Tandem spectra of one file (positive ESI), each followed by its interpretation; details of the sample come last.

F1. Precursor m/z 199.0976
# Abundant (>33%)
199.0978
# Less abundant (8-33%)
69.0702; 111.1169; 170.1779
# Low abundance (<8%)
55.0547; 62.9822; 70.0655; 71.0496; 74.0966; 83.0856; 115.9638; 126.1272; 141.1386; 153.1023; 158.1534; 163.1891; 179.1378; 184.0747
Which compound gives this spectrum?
Small ions: 111.1169 C8H15+, 83.0856 C6H11+, 71.0496 C4H7O+, 70.0655 C4H8N+, 69.0702 C5H9+, 55.0547 C4H7+. Eluted at 11.5 min.

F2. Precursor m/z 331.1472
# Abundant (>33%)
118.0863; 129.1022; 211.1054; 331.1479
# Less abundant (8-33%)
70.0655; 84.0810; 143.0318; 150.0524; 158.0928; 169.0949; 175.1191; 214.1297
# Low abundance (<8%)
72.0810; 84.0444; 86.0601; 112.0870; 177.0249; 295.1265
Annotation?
Ion C12H24N2NaO7+, likely [M+Na]+ of C12H24N2O7; structure open. Estimated probability 0.76. Eluted at 0.6 min.
Annotated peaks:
- 70.0655 = C4H8N+
- 72.0810 = C4H10N+
- 84.0444 = C4H6NO+
- 84.0810 = C5H10N+
- 86.0601 = C4H8NO+
- 118.0863 = C5H12NO2+
- 129.1022 = C6H13N2O+
- 143.0318 = C4H8NaO4+
- 150.0524 = C6H9NNaO2+
- 169.0949 = C6H14N2NaO2+
- 211.1054 = C8H16N2NaO3+
- 331.1479 = precursor

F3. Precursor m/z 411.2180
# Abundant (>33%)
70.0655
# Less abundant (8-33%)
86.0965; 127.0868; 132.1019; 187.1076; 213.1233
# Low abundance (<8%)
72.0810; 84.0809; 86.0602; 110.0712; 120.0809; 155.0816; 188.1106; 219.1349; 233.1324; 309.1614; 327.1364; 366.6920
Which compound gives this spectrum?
Small ions: 132.1019 C6H14NO2+, 127.0868 C6H11N2O+, 120.0809 C8H10N+, 86.0965 C5H12N+, 70.0655 C4H8N+. Commonly read as 70.0655 (proline immonium), though other structures fit. Eluted at 1.1 min.

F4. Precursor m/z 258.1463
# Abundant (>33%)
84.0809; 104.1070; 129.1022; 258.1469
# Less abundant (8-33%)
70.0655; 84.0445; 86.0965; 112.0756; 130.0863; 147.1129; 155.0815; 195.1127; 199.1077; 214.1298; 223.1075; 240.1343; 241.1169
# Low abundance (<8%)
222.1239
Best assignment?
Small ions: 155.0815 C7H11N2O2+, 147.1129 C6H15N2O2+, 130.0863 C6H12NO2+, 129.1022 C6H13N2O+, 112.0756 C6H10NO+, 104.1070 C5H14NO+, 86.0965 C5H12N+, 84.0809 C5H10N+, 84.0445 C4H6NO+, 70.0655 C4H8N+. Commonly read as 104.1070 (choline), 84.0809 (lysine or pipecolate immonium), 84.0445 (glutamate or glutamine fragment), though other structures fit. Eluted at 0.6 min.

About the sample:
Mass spectrometer: Q Exactive
Preparation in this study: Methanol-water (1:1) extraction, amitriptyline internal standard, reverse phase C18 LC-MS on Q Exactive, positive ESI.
Treatment: IQ
Method: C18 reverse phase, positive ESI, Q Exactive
Run type: medium control
Extract: methanol-water (1:1)
Time: 12 h
Medium: diluted BHI
Setting: anaerobic
Data set: Bacteroides thetaiotaomicron
Keywords: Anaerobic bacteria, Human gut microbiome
